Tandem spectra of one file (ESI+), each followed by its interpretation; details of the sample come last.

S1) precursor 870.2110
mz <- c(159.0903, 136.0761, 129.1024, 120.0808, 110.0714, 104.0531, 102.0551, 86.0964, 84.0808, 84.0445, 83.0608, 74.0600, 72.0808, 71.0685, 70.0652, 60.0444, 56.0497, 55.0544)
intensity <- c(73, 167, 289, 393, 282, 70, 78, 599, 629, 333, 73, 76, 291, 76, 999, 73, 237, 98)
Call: By mass alone: 86.0964 C5H12N+, 84.0808 C5H10N+, 70.0652 C4H8N+. Commonly read as 86.0964 (leucine or isoleucine immonium), 84.0808 (lysine or pipecolate immonium), 70.0652 (proline immonium), though other structures fit. RT 286 s.

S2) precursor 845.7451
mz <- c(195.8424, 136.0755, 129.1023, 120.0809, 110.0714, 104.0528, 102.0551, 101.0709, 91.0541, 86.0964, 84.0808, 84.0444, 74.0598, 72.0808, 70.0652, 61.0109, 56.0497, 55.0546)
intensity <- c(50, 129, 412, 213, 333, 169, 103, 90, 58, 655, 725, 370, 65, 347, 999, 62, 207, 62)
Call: By mass alone: 86.0964 C5H12N+, 84.0808 C5H10N+, 70.0652 C4H8N+. Commonly read as 86.0964 (leucine or isoleucine immonium), 84.0808 (lysine or pipecolate immonium), 70.0652 (proline immonium), though other structures fit. RT 287 s.

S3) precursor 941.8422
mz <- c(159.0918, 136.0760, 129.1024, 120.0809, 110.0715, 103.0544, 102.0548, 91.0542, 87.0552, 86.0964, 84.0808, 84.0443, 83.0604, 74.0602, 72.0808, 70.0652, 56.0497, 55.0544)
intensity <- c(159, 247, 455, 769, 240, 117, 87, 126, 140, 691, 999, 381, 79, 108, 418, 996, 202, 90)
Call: By mass alone: 120.0809 C8H10N+, 84.0808 C5H10N+, 70.0652 C4H8N+. Commonly read as 120.0809 (phenylalanine immonium), 84.0808 (lysine or pipecolate immonium), 70.0652 (proline immonium), though other structures fit. RT 287 s.

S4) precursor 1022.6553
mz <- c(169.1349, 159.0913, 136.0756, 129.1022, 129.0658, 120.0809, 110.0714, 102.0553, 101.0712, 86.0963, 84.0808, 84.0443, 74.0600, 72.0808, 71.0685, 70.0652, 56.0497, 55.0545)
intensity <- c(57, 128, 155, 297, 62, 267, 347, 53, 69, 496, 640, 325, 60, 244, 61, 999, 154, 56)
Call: By mass alone: 86.0963 C5H12N+, 84.0808 C5H10N+, 70.0652 C4H8N+. Commonly read as 86.0963 (leucine or isoleucine immonium), 84.0808 (lysine or pipecolate immonium), 70.0652 (proline immonium), though other structures fit. RT 289 s.

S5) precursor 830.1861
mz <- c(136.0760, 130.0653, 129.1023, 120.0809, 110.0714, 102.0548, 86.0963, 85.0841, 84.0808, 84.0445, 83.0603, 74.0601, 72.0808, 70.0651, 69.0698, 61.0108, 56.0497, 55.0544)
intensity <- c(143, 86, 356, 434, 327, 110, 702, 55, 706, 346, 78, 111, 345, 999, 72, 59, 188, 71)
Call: By mass alone: 86.0963 C5H12N+, 84.0808 C5H10N+, 70.0651 C4H8N+. Commonly read as 86.0963 (leucine or isoleucine immonium), 84.0808 (lysine or pipecolate immonium), 70.0651 (proline immonium), though other structures fit. RT 289 s.

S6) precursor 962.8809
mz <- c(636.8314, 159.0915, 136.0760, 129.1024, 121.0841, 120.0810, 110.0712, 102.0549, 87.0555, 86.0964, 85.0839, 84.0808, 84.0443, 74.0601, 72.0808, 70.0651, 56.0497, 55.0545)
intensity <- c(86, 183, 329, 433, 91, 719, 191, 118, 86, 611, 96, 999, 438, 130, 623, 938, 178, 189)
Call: By mass alone: 120.0810 C8H10N+, 84.0808 C5H10N+, 70.0651 C4H8N+. Commonly read as 120.0810 (phenylalanine immonium), 84.0808 (lysine or pipecolate immonium), 70.0651 (proline immonium), though other structures fit. RT 289 s.

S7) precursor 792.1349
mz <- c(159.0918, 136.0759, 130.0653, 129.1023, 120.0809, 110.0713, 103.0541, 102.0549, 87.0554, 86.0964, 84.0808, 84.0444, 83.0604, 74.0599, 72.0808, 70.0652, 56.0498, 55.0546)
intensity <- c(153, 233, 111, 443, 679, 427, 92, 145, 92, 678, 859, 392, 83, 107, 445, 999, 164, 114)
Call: By mass alone: 120.0809 C8H10N+, 84.0808 C5H10N+, 70.0652 C4H8N+. Commonly read as 120.0809 (phenylalanine immonium), 84.0808 (lysine or pipecolate immonium), 70.0652 (proline immonium), though other structures fit. RT 291 s.

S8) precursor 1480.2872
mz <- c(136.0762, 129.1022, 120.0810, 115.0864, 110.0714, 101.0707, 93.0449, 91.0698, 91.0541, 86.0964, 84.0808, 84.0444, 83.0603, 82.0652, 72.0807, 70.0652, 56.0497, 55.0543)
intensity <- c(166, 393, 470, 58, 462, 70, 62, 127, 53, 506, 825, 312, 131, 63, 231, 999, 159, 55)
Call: By mass alone: 86.0964 C5H12N+, 84.0808 C5H10N+, 70.0652 C4H8N+. Commonly read as 86.0964 (leucine or isoleucine immonium), 84.0808 (lysine or pipecolate immonium), 70.0652 (proline immonium), though other structures fit. RT 291 s.

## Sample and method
Sample origin: Mus musculus
Instrument: Q Exactive
Study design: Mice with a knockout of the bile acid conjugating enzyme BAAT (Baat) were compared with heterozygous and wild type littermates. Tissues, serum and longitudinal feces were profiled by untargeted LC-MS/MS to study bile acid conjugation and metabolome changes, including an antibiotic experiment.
Extract: 70% methanol
Material: ileum
Data set: BAAT knockout mouse metabolome
Tags: Mouse, bile acid, BAAT
